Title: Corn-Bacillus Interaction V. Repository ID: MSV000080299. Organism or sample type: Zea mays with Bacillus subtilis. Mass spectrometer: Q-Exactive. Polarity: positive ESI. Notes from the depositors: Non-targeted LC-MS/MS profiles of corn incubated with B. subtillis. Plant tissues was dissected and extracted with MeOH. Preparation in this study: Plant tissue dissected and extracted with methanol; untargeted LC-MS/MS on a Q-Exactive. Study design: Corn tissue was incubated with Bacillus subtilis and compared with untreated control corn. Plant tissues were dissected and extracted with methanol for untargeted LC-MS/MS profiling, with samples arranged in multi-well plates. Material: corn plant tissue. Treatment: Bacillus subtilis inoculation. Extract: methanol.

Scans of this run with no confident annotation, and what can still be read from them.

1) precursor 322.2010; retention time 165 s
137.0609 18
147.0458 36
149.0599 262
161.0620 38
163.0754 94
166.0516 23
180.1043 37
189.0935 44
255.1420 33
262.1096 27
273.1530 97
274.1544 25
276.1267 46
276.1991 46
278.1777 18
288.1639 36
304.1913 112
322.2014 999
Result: Losses from the precursor: H2O to 304.1913. The ion is C18H28NO4+. A better scan would help confirm this.

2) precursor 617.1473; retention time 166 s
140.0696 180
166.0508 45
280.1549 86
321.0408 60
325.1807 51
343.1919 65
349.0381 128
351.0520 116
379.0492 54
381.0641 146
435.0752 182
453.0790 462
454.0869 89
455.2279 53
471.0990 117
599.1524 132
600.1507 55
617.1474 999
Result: Assigned ions: 453.0790 C21H18NaO10+, 343.1919 C21H27O4+. [M+Na]+ of C27H30O15; probably 2''-O-rhamnosylisoorietin, CC1OC(OC2C(c3c(O)cc4oc(-c5ccc(O)c(O)c5)cc(=O)c4c3O)OC(CO)C(O)C2O)C(O)C(O)C1O or a near isomer.
Structure candidates for C27H30O15 [M+Na]+, most likely first: 0.34 2''-O-rhamnosylisoorietin, CC1OC(OC2C(c3c(O)cc4oc(-c5ccc(O)c(O)c5)cc(=O)c4c3O)OC(CO)C(O)C2O)C(O)C(O)C1O; 0.07 Orientin 2''-O-rhamnoside, CC1OC(OC2C(c3c(O)cc(O)c4c(=O)cc(-c5ccc(O)c(O)c5)oc34)OC(CO)C(O)C2O)C(O)C(O)C1O; 0.05 CC1OC(OC2C(c3c(O)cc(O)c4c(=O)c(O)c(-c5ccc(O)cc5)oc34)OC(CO)C(O)C2O)C(O)C(O)C1O; 0.54 other

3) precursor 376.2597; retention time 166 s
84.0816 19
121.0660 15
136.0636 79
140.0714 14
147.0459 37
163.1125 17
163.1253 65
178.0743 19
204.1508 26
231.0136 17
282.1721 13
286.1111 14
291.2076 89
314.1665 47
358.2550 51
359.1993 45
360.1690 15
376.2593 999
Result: Low-mass fragments fit 163.1125 C11H15O+, 140.0714 C7H10NO2+, 121.0660 C8H9O+, 84.0816 C5H10N+. Formula: undetermined. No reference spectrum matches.

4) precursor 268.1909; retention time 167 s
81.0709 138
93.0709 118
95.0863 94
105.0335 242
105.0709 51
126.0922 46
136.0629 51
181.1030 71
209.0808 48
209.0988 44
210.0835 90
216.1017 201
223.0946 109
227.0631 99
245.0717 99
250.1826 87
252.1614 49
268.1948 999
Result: Low-mass fragments fit 126.0922 C7H12NO+, 105.0709 C8H9+, 95.0863 C7H11+, 93.0709 C7H9+, 81.0709 C6H9+. Formula: undetermined. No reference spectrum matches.

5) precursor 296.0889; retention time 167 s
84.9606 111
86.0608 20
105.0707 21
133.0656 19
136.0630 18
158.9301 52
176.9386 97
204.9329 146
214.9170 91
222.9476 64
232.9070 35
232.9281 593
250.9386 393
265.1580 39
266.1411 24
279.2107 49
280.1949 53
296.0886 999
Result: The ion is C15H15NNaO4+. Another ion of the same compound would help confirm this. Some main peaks are unassigned, so the spectrum may be mixed.

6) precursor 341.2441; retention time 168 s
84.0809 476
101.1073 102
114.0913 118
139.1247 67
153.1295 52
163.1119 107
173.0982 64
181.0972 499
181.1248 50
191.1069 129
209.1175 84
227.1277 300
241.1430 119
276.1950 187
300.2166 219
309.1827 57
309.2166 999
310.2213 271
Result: Losses from the precursor: CH4O to 309.2166. Low-mass fragments fit 101.1073 C5H13N2+, 84.0809 C5H10N+. Formula candidates: C18H33N2O4+ (71% of fragment height). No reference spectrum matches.

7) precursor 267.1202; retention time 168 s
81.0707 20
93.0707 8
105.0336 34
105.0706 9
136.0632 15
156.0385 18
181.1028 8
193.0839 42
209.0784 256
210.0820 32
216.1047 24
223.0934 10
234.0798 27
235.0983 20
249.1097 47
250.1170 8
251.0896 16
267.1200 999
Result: Losses from the precursor: H2O to 249.1097. Assigned ions: 249.1097 C12H18NaO4+, 209.0784 C9H14NaO4+. Ion formula probably C12H20NaO5+.

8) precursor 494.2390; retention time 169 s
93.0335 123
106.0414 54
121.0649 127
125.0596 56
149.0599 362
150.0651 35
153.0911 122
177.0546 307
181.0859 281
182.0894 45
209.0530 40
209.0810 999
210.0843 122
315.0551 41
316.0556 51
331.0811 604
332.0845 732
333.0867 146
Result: Likely formula C25H32O9 ([M+NH4]+, ion C25H36NO9+). A better scan would help confirm this.
Structure candidates for C25H32O9 [M+NH4]+, most likely first: 0.11 COc1cc(C(OC(C)=O)C(C)Oc2c(OC)cc(C=CCO)cc2OC)cc(OC)c1OC; 0.89 other

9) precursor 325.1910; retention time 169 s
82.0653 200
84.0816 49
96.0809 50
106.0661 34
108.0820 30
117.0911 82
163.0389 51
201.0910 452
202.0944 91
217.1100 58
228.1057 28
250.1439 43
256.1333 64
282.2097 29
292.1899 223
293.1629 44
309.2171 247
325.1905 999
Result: Low-mass fragments fit 108.0820 C7H10N+, 106.0661 C7H8N+, 96.0809 C6H10N+, 84.0816 C5H10N+, 82.0653 C5H8N+. Formula: undetermined. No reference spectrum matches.

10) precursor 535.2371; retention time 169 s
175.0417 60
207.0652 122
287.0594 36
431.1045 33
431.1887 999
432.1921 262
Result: Ion formula probably C22H40NaO13+. Another ion of the same compound would help confirm this.

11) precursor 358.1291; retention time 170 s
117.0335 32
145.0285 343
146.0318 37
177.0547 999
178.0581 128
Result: Ion formula probably C19H20NO6+.

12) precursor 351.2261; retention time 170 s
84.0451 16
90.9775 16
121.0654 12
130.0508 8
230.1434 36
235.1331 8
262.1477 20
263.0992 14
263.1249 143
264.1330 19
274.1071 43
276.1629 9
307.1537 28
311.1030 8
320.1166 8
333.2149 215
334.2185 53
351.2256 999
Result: Losses from the precursor: H2O to 333.2149. Main product ions: 333.2149 C17H30N2NaO3+, 263.1249 C13H20NaO4+, 121.0654 C8H9O+, 84.0451 C4H6NO+. Ion formula probably C17H32N2NaO4+.

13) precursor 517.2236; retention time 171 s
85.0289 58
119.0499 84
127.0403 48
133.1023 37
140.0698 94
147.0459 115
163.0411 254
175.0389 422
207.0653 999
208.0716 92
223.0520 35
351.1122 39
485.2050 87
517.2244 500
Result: Likely formula C22H38O12 ([M+Na]+, ion C22H38NaO12+). A better scan would help confirm this.

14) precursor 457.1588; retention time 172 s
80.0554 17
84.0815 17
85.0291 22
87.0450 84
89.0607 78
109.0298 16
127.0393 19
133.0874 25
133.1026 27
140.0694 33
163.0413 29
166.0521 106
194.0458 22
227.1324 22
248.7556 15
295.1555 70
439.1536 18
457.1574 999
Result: Likely formula C21H26N2O8 ([M+Na]+, ion C21H26N2NaO8+). Likely class: Benzene and substituted derivatives. Another ion of the same compound would help confirm this.

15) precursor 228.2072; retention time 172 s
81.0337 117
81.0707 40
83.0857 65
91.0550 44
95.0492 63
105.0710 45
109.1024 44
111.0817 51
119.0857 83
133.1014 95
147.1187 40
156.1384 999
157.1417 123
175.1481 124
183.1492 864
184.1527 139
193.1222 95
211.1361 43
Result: Losses from the precursor: C2H7N to 183.1492. Ion formula probably C12H26N3O+. A better scan would help confirm this.

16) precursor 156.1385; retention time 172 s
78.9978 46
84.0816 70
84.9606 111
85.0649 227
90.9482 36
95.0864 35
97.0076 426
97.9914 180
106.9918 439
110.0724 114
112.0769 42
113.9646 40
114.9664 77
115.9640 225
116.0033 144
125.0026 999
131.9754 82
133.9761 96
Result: Ion formula probably C9H18NO+. May be an in-source fragment. Some main peaks are unassigned, so the spectrum may be mixed.

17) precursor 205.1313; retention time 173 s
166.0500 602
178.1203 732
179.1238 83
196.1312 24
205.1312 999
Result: Losses from the precursor: HCN to 178.1203. Ion formula probably C10H18N2NaO+.

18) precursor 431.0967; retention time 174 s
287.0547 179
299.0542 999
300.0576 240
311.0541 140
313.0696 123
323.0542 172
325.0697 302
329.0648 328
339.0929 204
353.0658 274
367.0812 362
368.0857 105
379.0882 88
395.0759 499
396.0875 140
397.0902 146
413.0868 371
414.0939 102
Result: Losses from the precursor: H2O to 413.0868, 2 H2O to 395.0759, CH2O2 + H2O to 367.0812, C5H8O4 to 299.0542. Fragment formulas: 413.0868 C21H17O9+, 395.0759 C21H15O8+, 299.0542 C16H11O6+. Likely formula C21H18O10 ([M+H]+, ion C21H19O10+). Likely class: Flavonoids.
Structure candidates for C21H18O10 [M+H]+, most likely first: 0.12 Derhamnosylmaysin, CC1OC(c2c(O)cc3oc(-c4ccc(O)c(O)c4)cc(=O)c3c2O)C(O)C(O)C1=O; 0.88 other

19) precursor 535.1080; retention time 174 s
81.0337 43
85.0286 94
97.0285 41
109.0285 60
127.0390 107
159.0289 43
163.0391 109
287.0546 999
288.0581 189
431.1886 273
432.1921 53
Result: Main product ions: 287.0546 C15H11O6+, 163.0391 C9H7O3+. Tentatively UNII-Y21Y84KXUM, O=C(O)CC(=O)OCC1OC(Oc2c(-c3ccc(O)cc3)oc3cc(O)cc(O)c3c2=O)C(O)C(O)C1O or a related isomer (C24H22O14, [M+H]+). Likely class: Flavonoids.
Structure candidates for C24H22O14 [M+H]+, most likely first: 0.66 UNII-Y21Y84KXUM, O=C(O)CC(=O)OCC1OC(Oc2c(-c3ccc(O)cc3)oc3cc(O)cc(O)c3c2=O)C(O)C(O)C1O; 0.34 other

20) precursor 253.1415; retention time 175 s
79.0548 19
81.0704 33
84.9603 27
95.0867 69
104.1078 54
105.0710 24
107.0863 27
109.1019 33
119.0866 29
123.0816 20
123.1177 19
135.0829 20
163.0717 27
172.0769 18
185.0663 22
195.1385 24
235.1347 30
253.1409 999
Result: Ion formula probably C12H22NaO4+. A better scan would help confirm this.
Structure candidates for C12H22O4 [M+Na]+, most likely first: 0.19 Dodecanedioic acid, O=C(O)CCCCCCCCCCC(=O)O; 0.81 other

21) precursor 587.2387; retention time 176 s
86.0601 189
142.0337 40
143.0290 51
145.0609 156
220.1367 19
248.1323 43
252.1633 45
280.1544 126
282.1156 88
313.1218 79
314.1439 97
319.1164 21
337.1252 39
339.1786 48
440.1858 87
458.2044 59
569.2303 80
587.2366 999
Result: Losses from the precursor: H2O to 569.2303. Low-mass fragments fit 86.0601 C4H8NO+. Formula candidates: C30H39N2O8S+ (100% of fragment height). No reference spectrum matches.

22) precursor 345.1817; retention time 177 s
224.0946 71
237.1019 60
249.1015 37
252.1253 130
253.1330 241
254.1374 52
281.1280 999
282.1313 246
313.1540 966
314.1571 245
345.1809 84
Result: Losses from the precursor: CH4O to 313.1540. Main product ions: 313.1540 C18H21N2O3+, 281.1280 C17H17N2O2+, 253.1330 C16H17N2O+. Likely formula C19H24N2O4 ([M+H]+, ion C19H25N2O4+).

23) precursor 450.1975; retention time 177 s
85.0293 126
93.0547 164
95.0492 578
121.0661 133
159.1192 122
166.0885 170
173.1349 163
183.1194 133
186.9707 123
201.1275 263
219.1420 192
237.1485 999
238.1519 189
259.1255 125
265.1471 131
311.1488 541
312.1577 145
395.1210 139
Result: Low-mass fragments fit 93.0547 C3H9O3+, 85.0293 C4H5O2+. Formula: undetermined. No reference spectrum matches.

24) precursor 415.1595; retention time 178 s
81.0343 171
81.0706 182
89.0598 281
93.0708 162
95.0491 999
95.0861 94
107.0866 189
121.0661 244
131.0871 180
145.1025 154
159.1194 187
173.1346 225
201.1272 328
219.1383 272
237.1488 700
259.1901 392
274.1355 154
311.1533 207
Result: Low-mass fragments fit 107.0866 C8H11+, 95.0861 C7H11+, 93.0708 C7H9+, 89.0598 C4H9O2+, 81.0706 C6H9+, 81.0343 C5H5O+. Formula: undetermined. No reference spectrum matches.

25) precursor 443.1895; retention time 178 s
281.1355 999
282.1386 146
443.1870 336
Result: Losses from the precursor: C6H10O5 to 281.1355. Likely formula C19H32O10 ([M+Na]+, ion C19H32NaO10+).
